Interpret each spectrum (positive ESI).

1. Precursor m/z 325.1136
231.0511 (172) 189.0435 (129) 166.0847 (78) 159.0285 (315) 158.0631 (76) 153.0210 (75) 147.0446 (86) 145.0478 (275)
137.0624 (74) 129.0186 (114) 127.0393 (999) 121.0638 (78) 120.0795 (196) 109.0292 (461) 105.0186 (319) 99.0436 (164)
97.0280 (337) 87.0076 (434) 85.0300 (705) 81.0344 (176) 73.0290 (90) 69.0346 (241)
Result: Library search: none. Formula candidates: C13H17N4O6+ (97% of fragment height). Low-mass fragments fit 87.0076 C3H3O3+, 85.0300 C4H5O2+, 73.0290 C3H5O2+. RT 0.6 min.

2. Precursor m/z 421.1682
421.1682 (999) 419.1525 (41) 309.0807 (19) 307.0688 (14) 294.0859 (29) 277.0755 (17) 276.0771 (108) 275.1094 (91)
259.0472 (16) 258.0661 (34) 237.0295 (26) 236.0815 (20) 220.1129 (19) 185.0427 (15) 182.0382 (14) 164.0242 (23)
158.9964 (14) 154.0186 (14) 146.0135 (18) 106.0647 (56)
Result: Ion formula C16H30NaO11+; adduct and structure open. This ion alone may not settle the call. RT 0.7 min.

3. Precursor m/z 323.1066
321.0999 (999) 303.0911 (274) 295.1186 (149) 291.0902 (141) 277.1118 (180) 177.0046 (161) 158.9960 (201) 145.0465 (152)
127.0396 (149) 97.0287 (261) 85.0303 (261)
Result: Tentative composition C14H20NaO7+. This ion alone may not settle the call. Some main peaks are unassigned, so the spectrum may be mixed. RT 0.9 min.

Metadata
Source given for the study: food metagenome
MS platform: maXis
Preparation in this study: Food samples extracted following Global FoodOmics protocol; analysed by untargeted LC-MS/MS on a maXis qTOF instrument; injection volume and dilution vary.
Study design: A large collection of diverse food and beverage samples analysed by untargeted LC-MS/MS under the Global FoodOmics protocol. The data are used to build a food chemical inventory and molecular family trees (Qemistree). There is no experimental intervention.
Sample: material: avocado; method: dilution 1x
Data set: GFOP - subsets - Qemistree
MassIVE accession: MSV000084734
